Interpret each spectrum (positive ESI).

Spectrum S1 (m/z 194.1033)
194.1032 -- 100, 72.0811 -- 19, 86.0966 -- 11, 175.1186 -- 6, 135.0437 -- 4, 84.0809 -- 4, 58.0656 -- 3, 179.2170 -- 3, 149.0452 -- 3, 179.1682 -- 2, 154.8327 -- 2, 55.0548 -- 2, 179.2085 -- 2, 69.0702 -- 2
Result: Neutral losses: C2H7N to 149.0452. By mass alone: 149.0452 C6H5N4O+, 86.0966 C5H12N+, 84.0809 C5H10N+, 72.0811 C4H10N+. Commonly read as 86.0966 (leucine or isoleucine immonium), 84.0809 (lysine or pipecolate immonium), though other structures fit. No confident formula. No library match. RT 281 s.

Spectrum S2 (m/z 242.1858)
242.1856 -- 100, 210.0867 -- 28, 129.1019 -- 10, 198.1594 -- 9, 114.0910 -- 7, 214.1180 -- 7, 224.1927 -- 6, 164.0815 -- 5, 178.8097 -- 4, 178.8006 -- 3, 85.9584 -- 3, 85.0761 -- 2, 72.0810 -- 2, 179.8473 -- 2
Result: By mass alone: 129.1019 C6H13N2O+, 114.0910 C6H12NO+, 85.0761 C4H9N2+, 72.0810 C4H10N+. No confident formula. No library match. RT 286 s.

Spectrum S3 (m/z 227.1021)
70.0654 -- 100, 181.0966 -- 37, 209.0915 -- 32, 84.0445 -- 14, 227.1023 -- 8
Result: Neutral losses: H2O to 209.0915, CH2O2 to 181.0966. Tentatively Cyclo(Pro-Glu), O=C(O)CCC1NC(=O)C2CCCN2C1=O or a related isomer (C10H14N2O4, [M+H]+). RT 287 s.
Candidates for C10H14N2O4 [M+H]+, with the chance of each: Cyclo(Pro-Glu), O=C(O)CCC1NC(=O)C2CCCN2C1=O (62%) | CC(C(=O)O)N1CC(=O)N2CCCC2C1=O (4%) | something else (34%)

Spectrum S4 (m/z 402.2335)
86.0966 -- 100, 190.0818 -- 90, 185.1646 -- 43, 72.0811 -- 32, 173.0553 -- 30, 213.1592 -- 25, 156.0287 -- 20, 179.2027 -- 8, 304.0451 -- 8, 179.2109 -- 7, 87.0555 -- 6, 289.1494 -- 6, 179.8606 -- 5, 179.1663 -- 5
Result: Likely formula C17H31N5O6 ([M+H]+, ion C17H32N5O6+). RT 292 s.

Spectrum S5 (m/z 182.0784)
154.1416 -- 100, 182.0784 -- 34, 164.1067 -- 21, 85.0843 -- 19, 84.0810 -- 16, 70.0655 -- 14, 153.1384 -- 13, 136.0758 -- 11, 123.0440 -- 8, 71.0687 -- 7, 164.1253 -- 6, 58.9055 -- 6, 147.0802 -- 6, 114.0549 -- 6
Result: By mass alone: 114.0549 C5H8NO2+, 84.0810 C5H10N+, 70.0655 C4H8N+. Commonly read as 84.0810 (lysine or pipecolate immonium), though other structures fit. No confident formula. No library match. RT 293 s.

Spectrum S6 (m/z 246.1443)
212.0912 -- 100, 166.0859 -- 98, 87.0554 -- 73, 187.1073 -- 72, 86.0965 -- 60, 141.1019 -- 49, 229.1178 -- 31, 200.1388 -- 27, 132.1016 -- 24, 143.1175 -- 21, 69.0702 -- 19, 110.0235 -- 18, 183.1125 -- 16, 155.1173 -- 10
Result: Neutral losses: NH3 to 229.1178, CH2O2 to 200.1388. Likely formula C10H19N3O4 ([M+H]+, ion C10H20N3O4+). RT 293 s.
Candidates for C10H19N3O4 [M+H]+, with the chance of each: Asparaginyl-Isoleucine, CCC(C)C(NC(=O)C(N)CC(N)=O)C(=O)O (18%) | Asn-Leu, CC(C)CC(NC(=O)C(N)CC(N)=O)C(=O)O (4%) | something else (78%)

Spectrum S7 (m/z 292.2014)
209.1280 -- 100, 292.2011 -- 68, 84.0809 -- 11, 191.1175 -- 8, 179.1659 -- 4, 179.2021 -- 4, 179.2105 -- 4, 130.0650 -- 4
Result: Likely formula C16H25N3O2 ([M+H]+, ion C16H26N3O2+). RT 294 s.

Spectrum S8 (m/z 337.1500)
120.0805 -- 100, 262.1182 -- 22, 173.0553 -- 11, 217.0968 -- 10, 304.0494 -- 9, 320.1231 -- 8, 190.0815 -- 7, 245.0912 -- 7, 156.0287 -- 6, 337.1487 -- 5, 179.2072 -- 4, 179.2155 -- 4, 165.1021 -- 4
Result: Neutral losses: C2H5NO2 to 262.1182. Tentatively Phe-Asn-Gly, NC(=O)CC(NC(=O)C(N)Cc1ccccc1)C(=O)NCC(=O)O or a related isomer (C15H20N4O5, [M+H]+). RT 295 s.
Candidates for C15H20N4O5 [M+H]+, with the chance of each: Phe-Asn-Gly, NC(=O)CC(NC(=O)C(N)Cc1ccccc1)C(=O)NCC(=O)O (34%) | something else (66%)

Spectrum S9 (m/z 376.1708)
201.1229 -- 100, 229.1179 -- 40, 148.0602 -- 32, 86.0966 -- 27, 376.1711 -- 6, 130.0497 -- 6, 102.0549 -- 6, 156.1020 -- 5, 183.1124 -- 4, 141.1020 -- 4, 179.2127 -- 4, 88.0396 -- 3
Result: Tentatively Asp-Leu-Glu, CC(C)CC(NC(=O)C(N)CC(=O)O)C(=O)NC(CCC(=O)O)C(=O)O or a related isomer (C15H25N3O8, [M+H]+). RT 297 s.
Candidates for C15H25N3O8 [M+H]+, with the chance of each: Asp-Ile-Glu, CCC(C)C(NC(=O)C(N)CC(=O)O)C(=O)NC(CCC(=O)O)C(=O)O (11%) | Asp-Leu-Glu, CC(C)CC(NC(=O)C(N)CC(=O)O)C(=O)NC(CCC(=O)O)C(=O)O (9%) | CC(C)CC(NC(=O)CC(N)C(=O)O)C(=O)NC(CCC(=O)O)C(=O)O (in silico) (4%) | something else (76%)

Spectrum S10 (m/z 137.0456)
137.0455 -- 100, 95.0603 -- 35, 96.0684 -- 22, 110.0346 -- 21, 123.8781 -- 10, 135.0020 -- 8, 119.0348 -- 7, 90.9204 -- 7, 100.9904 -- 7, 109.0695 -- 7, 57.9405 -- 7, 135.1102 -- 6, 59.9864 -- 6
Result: Neutral losses: H2O to 119.0348, HCN to 110.0346. By mass alone: 119.0348 C5H3N4+, 110.0346 C4H4N3O+. No confident formula. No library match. RT 298 s.

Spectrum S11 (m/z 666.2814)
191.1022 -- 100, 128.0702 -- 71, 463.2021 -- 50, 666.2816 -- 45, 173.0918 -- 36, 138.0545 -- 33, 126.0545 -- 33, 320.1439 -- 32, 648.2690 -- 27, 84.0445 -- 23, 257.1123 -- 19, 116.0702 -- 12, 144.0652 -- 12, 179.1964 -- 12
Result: Neutral losses: C8H13NO5 to 463.2021. Tentatively CC(=O)NC1C(O)OC(CO)C(O)C1OC(C)C(=O)NC(C)C(=O)NC(CCC(=O)NC(CCCC(N)C(=O)O)C(=O)O)C(=O)O or a related isomer (C26H43N5O15, [M+H]+). RT 298 s.
Candidates for C26H43N5O15 [M+H]+, with the chance of each: CC(=O)NC1C(O)OC(CO)C(O)C1OC(C)C(=O)NC(C)C(=O)NC(CCC(=O)NC(CCCC(N)C(=O)O)C(=O)O)C(=O)O (52%) | CC(=O)NC(C=O)C(OC(C)C(=O)NC(C)C(=O)NC(CCC(=O)NC(CCCC(N)C(=O)O)C(=O)O)C(=O)O)C(O)C(O)CO (10%) | CC(=O)NC1C(O)OC(CO)C(OC(C)C(=O)NC(C)C(=O)NC(CCC(=O)NC(CCCC(N)C(=O)O)C(=O)O)C(=O)O)C1O (5%) | CC(=O)NC1C(O)OC(CO)C(O)C1OC(C)C(=O)NC(C)C(=O)NC(CCC(=O)O)C(=O)NC(CCCC(N)C(=O)O)C(=O)O (3%) | something else (30%)

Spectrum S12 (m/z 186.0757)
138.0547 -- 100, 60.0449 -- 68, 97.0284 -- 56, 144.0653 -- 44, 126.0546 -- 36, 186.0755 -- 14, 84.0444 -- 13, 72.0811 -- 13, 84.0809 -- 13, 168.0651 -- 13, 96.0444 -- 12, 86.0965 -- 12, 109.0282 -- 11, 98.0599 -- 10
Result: Neutral losses: H2O to 168.0651, C2H2O to 144.0653, C2H4O2 to 126.0546. Likely formula C8H15NO6 ([M+H-2H2O]+, ion C8H12NO4+). RT 299 s.
Candidates, with the chance of each: N-acetylglucosamine, CC(=O)NC1C(O)OC(CO)C(O)C1O as [M+H-2H2O]+ (23%) | N-Acetyl-D-Mannosamine, CC(=O)NC(C=O)C(O)C(O)C(O)CO as [M+H-2H2O]+ (18%) | CC(=O)NC1C2OCC(O2)C(O)C1O as [M+H-H2O]+ (6%) | 2-Acetamidoglucal, CC(=O)NC1=COC(CO)C(O)C1O as [M+H-H2O]+ (3%) | something else (50%)

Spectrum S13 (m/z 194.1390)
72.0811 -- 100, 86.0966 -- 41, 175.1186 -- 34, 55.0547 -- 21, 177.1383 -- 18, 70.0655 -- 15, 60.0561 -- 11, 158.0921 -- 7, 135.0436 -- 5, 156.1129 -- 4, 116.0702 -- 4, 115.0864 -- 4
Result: By mass alone: 86.0966 C5H12N+, 72.0811 C4H10N+. Commonly read as 86.0966 (leucine or isoleucine immonium), though other structures fit. No confident formula. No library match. RT 302 s.

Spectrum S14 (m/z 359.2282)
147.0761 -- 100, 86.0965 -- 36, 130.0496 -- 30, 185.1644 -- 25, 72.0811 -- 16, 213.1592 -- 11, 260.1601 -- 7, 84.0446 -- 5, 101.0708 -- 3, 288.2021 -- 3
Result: Likely formula C16H30N4O5 ([M+H]+, ion C16H31N4O5+). RT 303 s.
Candidates for C16H30N4O5 [M+H]+, with the chance of each: Val-Leu-Gln, CC(C)CC(NC(=O)C(N)C(C)C)C(=O)NC(CCC(N)=O)C(=O)O (21%) | Val-Ile-Gln, CCC(C)C(NC(=O)C(N)C(C)C)C(=O)NC(CCC(N)=O)C(=O)O (12%) | something else (67%)

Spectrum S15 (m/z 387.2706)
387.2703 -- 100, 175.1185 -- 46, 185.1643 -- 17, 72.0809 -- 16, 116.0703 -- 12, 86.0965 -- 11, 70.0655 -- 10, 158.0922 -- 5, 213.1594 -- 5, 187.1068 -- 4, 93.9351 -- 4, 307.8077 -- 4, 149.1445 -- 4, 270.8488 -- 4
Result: Tentatively VIR, CCC(C)C(NC(=O)C(N)C(C)C)C(=O)NC(CCCN=C(N)N)C(=O)O or a related isomer (C17H34N6O4, [M+H]+). RT 304 s.
Candidates for C17H34N6O4 [M+H]+, with the chance of each: VIR, CCC(C)C(NC(=O)C(N)C(C)C)C(=O)NC(CCCN=C(N)N)C(=O)O (18%) | valylleucylarginine, CC(C)CC(NC(=O)C(N)C(C)C)C(=O)NC(CCCN=C(N)N)C(=O)O (10%) | something else (72%)

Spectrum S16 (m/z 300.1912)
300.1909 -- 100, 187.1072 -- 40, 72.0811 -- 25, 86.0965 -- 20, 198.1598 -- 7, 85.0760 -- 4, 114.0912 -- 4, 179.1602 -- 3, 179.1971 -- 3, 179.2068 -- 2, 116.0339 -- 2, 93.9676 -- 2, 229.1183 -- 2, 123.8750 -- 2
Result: Likely formula C14H25N3O4 ([M+H]+, ion C14H26N3O4+). RT 305 s.

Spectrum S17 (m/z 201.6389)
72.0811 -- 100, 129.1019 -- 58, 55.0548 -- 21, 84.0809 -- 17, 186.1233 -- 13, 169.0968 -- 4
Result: No confident formula. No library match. RT 308 s.

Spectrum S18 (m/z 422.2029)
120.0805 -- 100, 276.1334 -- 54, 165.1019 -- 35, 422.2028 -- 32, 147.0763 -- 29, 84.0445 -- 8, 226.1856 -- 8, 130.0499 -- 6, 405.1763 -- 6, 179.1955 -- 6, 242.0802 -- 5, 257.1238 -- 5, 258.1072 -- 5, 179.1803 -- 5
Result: [M+H]+ of C19H27N5O6; probably Phe-Gln-Gln, NC(=O)CCC(NC(=O)C(CCC(N)=O)NC(=O)C(N)Cc1ccccc1)C(=O)O or a near isomer. RT 311 s.
Candidates for C19H27N5O6 [M+H]+, with the chance of each: Phe-Gln-Gln, NC(=O)CCC(NC(=O)C(CCC(N)=O)NC(=O)C(N)Cc1ccccc1)C(=O)O (72%) | something else (28%)

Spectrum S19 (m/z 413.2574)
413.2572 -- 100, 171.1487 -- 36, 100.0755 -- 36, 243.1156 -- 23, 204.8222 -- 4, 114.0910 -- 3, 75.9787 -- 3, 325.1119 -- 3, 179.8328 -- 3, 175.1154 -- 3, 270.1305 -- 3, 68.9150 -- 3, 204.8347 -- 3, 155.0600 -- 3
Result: By mass alone: 171.1487 C9H19N2O+, 114.0910 C6H12NO+, 100.0755 C5H10NO+. Ranked ion formulas (unconfirmed): C20H37N4O3S+ 0.32. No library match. RT 313 s.

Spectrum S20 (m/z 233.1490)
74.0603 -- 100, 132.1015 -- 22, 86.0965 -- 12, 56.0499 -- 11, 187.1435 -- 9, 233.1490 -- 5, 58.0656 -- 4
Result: Likely formula C10H20N2O4 ([M+H]+, ion C10H21N2O4+). RT 313 s.
Candidates for C10H20N2O4 [M+H]+, with the chance of each: Threonylleucine, CC(C)CC(NC(=O)C(N)C(C)O)C(=O)O (30%) | Thr-Ile, CCC(C)C(NC(=O)C(N)C(C)O)C(=O)O (10%) | something else (60%)

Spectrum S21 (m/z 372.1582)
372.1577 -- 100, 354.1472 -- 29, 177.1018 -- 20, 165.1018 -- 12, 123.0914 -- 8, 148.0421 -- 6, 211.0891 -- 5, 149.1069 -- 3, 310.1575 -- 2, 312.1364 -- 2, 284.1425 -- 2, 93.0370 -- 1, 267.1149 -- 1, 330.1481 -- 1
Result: Neutral losses: H2O to 354.1472. Tentative composition C16H26N3O5S+. RT 314 s.

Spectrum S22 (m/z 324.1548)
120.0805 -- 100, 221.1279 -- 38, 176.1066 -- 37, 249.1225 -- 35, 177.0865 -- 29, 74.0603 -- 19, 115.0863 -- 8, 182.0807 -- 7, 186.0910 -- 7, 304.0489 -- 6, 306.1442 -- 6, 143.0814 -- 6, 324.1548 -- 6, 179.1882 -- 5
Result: Neutral losses: C2H5NO2 to 249.1225. Tentatively Phe-Thr-Gly, CC(O)C(NC(=O)C(N)Cc1ccccc1)C(=O)NCC(=O)O or a related isomer (C15H21N3O5, [M+H]+). RT 314 s.
Candidates for C15H21N3O5 [M+H]+, with the chance of each: Phe-Thr-Gly, CC(O)C(NC(=O)C(N)Cc1ccccc1)C(=O)NCC(=O)O (51%) | something else (49%)

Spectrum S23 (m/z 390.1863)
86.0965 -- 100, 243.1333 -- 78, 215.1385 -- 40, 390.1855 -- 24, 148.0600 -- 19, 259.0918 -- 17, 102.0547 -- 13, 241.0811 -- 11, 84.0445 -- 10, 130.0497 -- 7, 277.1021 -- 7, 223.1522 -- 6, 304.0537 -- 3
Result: Tentatively Leu-Glu-Glu, CC(C)CC(N)C(=O)NC(CCC(=O)O)C(=O)NC(CCC(=O)O)C(=O)O or a related isomer (C16H27N3O8, [M+H]+). RT 315 s.
Candidates for C16H27N3O8 [M+H]+, with the chance of each: Leu-Glu-Glu, CC(C)CC(N)C(=O)NC(CCC(=O)O)C(=O)NC(CCC(=O)O)C(=O)O (40%) | Ile-Glu-Glu, CCC(C)C(N)C(=O)NC(CCC(=O)O)C(=O)NC(CCC(=O)O)C(=O)O (6%) | something else (54%)

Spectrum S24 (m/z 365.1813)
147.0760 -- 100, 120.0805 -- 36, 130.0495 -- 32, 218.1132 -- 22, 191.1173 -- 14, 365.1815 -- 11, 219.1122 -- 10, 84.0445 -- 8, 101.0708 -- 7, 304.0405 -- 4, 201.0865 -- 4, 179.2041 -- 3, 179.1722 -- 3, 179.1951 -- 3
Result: Tentatively Phe-Ala-Gln, CC(NC(=O)C(N)Cc1ccccc1)C(=O)NC(CCC(N)=O)C(=O)O or a related isomer (C17H24N4O5, [M+H]+). RT 315 s.
Candidates for C17H24N4O5 [M+H]+, with the chance of each: Phe-Ala-Gln, CC(NC(=O)C(N)Cc1ccccc1)C(=O)NC(CCC(N)=O)C(=O)O (34%) | Ala-Phe-Gln, CC(N)C(=O)NC(Cc1ccccc1)C(=O)NC(CCC(N)=O)C(=O)O (15%) | Phe-Gln-Ala, CC(NC(=O)C(CCC(N)=O)NC(=O)C(N)Cc1ccccc1)C(=O)O (3%) | something else (48%)

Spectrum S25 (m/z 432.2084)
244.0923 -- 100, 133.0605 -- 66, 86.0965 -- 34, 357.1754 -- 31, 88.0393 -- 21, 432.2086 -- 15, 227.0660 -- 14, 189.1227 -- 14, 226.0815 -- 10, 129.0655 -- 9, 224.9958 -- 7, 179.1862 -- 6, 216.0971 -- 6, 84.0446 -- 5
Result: By mass alone: 129.0655 C5H9N2O2+, 88.0393 C3H6NO2+, 86.0965 C5H12N+, 84.0446 C4H6NO+. Commonly read as 86.0965 (leucine or isoleucine immonium), though other structures fit. No confident formula. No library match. RT 316 s.

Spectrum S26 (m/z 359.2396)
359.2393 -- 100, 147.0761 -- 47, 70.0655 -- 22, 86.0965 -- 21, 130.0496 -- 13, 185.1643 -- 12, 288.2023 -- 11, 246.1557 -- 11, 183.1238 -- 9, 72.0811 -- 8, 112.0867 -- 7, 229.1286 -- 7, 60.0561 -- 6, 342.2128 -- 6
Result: Neutral losses: NH3 to 342.2128. Tentatively Arg-Ala-Ile, CCC(C)C(NC(=O)C(C)NC(=O)C(N)CCCN=C(N)N)C(=O)O or a related isomer (C15H30N6O4, [M+H]+). RT 316 s.
Candidates for C15H30N6O4 [M+H]+, with the chance of each: Arg-Ala-Ile, CCC(C)C(NC(=O)C(C)NC(=O)C(N)CCCN=C(N)N)C(=O)O (27%) | Arg-Ala-Leu, CC(C)CC(NC(=O)C(C)NC(=O)C(N)CCCN=C(N)N)C(=O)O (4%) | something else (69%)

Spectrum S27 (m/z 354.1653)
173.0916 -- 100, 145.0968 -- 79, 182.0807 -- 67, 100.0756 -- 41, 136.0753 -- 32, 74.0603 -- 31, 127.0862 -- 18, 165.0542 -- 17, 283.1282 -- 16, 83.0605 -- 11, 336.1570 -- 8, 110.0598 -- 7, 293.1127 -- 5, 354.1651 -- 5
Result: Tentatively Ala-Thr-Tyr, CC(N)C(=O)NC(C(=O)NC(Cc1ccc(O)cc1)C(=O)O)C(C)O or a related isomer (C16H23N3O6, [M+H]+). RT 317 s.
Candidates for C16H23N3O6 [M+H]+, with the chance of each: Thr-Ala-Tyr, CC(NC(=O)C(N)C(C)O)C(=O)NC(Cc1ccc(O)cc1)C(=O)O (7%) | Ala-Thr-Tyr, CC(N)C(=O)NC(C(=O)NC(Cc1ccc(O)cc1)C(=O)O)C(C)O (4%) | something else (89%)

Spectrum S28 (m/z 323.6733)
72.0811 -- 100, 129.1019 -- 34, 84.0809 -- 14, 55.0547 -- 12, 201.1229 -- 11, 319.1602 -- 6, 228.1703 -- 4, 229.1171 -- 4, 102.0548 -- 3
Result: By mass alone: 84.0809 C5H10N+, 72.0811 C4H10N+. No confident formula. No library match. RT 318 s.

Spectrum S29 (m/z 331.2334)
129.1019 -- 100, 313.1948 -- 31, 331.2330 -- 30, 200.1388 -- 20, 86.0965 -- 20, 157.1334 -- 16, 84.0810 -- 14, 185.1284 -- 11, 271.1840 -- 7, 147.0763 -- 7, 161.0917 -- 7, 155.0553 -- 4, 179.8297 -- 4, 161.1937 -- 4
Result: Tentative composition C15H31N4O4+. RT 318 s.
Candidates for C15H30N4O4 [M+H]+, with the chance of each: isoleucylalanyllysine, CCC(C)C(N)C(=O)NC(C)C(=O)NC(CCCCN)C(=O)O (16%) | Lys-Ala-Ile, CCC(C)C(NC(=O)C(C)NC(=O)C(N)CCCCN)C(=O)O (8%) | Ala-Lys-Leu, CC(C)CC(NC(=O)C(CCCCN)NC(=O)C(C)N)C(=O)O (5%) | Lys-Ile-Ala, CCC(C)C(NC(=O)C(N)CCCCN)C(=O)NC(C)C(=O)O (4%) | Lys-Leu-Ala, CC(C)CC(NC(=O)C(N)CCCCN)C(=O)NC(C)C(=O)O (3%) | something else (64%)

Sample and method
Run type: pooled QC
Method: positive ionization, MS/MS, C18 HPLC-HRMS
Data set: Comparative metabolomics with Metaboseek reveals functions of peroxisomal alpha-oxidation in C. elegans
